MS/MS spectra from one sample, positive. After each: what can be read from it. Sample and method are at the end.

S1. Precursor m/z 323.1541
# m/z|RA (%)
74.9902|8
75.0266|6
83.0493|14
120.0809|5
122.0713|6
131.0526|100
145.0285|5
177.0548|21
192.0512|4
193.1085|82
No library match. No formula scored well. Low-mass fragments fit 120.0809 C8H10N+, 83.0493 C5H7O+. It comes off at 2.0 min.

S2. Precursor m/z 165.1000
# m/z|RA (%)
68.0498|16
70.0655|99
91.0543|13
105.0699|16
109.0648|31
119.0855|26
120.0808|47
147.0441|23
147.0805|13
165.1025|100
Peaks explained: 120.0808 C8H10N+, 109.0648 C7H9O+, 105.0699 C8H9+, 91.0543 C7H7+, 70.0655 C4H8N+, 68.0498 C4H6N+. Likely formula C9H12N2O ([M+H]+, ion C9H13N2O+). It comes off at 2.0 min.

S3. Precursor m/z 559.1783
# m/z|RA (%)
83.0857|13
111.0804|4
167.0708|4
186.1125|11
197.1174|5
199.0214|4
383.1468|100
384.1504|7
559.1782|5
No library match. No formula scored well. Mass differences fit C6H8O6 to 383.1468. Low-mass fragments fit 83.0857 C6H11+. It comes off at 2.1 min.

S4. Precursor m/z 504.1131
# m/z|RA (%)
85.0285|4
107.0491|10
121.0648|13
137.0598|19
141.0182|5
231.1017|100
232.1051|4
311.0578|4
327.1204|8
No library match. Tentative formulas, best first: C15H28N3O12P2+, score 0.13. It comes off at 2.2 min.

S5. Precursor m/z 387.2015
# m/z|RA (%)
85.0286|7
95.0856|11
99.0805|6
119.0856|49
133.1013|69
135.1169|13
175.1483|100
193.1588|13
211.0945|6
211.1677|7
Peaks explained: 193.1588 C13H21O+, 175.1483 C13H19+, 135.1169 C10H15+, 133.1013 C10H13+, 119.0856 C9H11+, 95.0856 C7H11+. Likely formula C19H30O8 ([M+H]+, ion C19H31O8+). It comes off at 2.4 min.

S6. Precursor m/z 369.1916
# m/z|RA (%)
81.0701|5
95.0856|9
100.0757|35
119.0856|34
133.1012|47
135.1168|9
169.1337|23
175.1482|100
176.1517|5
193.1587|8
Best ion formula, uncertain: C19H29O7+. It comes off at 2.4 min.

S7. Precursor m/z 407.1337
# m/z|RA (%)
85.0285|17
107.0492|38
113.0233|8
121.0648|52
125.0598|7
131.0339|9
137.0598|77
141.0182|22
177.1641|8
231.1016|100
Tentatively dihydroresveratrol-3-O-glucuronide, O=C(O)C1OC(Oc2cc(O)cc(CCc3ccc(O)cc3)c2)C(O)C(O)C1O or a related isomer (C20H22O9, [M+H]+). It comes off at 2.4 min.
Possible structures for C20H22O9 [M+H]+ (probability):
  dihydroresveratrol-3-O-glucuronide, O=C(O)C1OC(Oc2cc(O)cc(CCc3ccc(O)cc3)c2)C(O)C(O)C1O: 0.15
  O=C(O)C1OC(Oc2cc(O)cc(CCc3ccccc3O)c2)C(O)C(O)C1O: 0.04
  O=C(O)C1OC(Oc2cccc(CCc3cc(O)cc(O)c3)c2)C(O)C(O)C1O: 0.04
  none of these: 0.77

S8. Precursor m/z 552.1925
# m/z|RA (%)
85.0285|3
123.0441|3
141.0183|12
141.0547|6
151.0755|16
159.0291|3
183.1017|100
Best ion formula, uncertain: C22H34NO15+. It comes off at 2.5 min.

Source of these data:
Species: Homo sapiens
Acquired on: Q Exactive
Study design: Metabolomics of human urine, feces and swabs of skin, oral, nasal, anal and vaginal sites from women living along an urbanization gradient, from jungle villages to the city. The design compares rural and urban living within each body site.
Extract: methanol
Material: urine
Clinical group: healthy
Method: C18 positive ESI, Q Exactive
Study: Amerindians UrbanizationGradient
MassIVE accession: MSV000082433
